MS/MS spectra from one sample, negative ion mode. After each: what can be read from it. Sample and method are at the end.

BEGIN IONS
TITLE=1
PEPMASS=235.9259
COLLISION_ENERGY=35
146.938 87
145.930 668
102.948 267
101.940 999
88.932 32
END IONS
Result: Likely inorganic or metal-containing ion. Retention 4.6 min.

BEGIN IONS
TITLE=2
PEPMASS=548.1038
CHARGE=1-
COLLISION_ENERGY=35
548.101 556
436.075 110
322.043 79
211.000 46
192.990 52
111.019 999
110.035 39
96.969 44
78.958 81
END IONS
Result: [M-H]- of C18H24N5O13P; a weak lead is Nc1ccn(C2OC(COP(=O)(O)OC3C(CO)OC(n4ccc(=O)[nH]c4=O)C3O)C(O)C2O)c(=O)n1 or something close to it. Class: Pyrimidine nucleotides. Retention 4.6 min.
Structure candidates for C18H24N5O13P [M-H]-, most likely first: 0.34 Nc1ccn(C2OC(COP(=O)(O)OC3C(CO)OC(n4ccc(=O)[nH]c4=O)C3O)C(O)C2O)c(=O)n1 | 0.34 Nc1ccn(C2OC(CO)C(OP(=O)(O)OCC3OC(n4ccc(=O)[nH]c4=O)C(O)C3O)C2O)c(=O)n1 | 0.03 Nc1ccn(C2OC(COP(=O)(O)OC3C(O)C(CO)OC3n3ccc(=O)[nH]c3=O)C(O)C2O)c(=O)n1 | 0.29 not listed
Annotated peaks: 78.958 = O3P- | 96.969 = H2O4P- | 111.019 = C4H3N2O2- | 192.990 = C5H6O6P- | 211.000 = C5H8O7P- | 322.043 = C9H13N3O8P- | 548.101 = precursor

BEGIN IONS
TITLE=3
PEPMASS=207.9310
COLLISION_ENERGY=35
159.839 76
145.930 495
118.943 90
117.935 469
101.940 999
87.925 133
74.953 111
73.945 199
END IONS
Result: Likely inorganic or metal-containing ion. Retention 4.6 min.

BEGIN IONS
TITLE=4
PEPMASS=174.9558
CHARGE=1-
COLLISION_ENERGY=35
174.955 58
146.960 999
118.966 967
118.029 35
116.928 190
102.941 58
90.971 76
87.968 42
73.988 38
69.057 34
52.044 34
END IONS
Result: Likely calcium adduct ion: CaC3H3O6-. Retention 4.6 min.

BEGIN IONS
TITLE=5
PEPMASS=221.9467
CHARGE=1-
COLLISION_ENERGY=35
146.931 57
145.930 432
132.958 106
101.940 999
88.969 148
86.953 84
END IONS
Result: Likely inorganic or metal-containing ion. Retention 4.6 min.

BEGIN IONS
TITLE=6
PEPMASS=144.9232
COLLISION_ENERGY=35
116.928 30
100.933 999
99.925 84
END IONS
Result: Likely inorganic or metal-containing ion. Retention 4.6 min.

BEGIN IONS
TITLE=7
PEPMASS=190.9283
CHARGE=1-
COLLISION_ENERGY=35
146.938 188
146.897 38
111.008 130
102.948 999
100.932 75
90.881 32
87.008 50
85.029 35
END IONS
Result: Likely inorganic or metal-containing ion. Retention 4.6 min.

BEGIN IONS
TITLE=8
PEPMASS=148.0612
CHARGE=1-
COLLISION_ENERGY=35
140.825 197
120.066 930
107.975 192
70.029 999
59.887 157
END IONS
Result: Composition C5H10NO4-; not identified further. A better scan would help confirm this. Retention 4.7 min.
Annotated peaks: 70.029 = C3H4NO- (loss of C2H6O3) | 120.066 = C4H10NO3- (loss of CO)

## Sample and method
Organism or sample type: Homo sapiens
Instrument: Thermo Fusion Tribrid Orbitrap
Study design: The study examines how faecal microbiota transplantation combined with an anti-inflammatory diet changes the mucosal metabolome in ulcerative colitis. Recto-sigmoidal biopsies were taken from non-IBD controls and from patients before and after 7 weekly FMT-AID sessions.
Treatment: before FMT-AID
Material: colon biopsy
Clinical group: ulcerative colitis
Sample: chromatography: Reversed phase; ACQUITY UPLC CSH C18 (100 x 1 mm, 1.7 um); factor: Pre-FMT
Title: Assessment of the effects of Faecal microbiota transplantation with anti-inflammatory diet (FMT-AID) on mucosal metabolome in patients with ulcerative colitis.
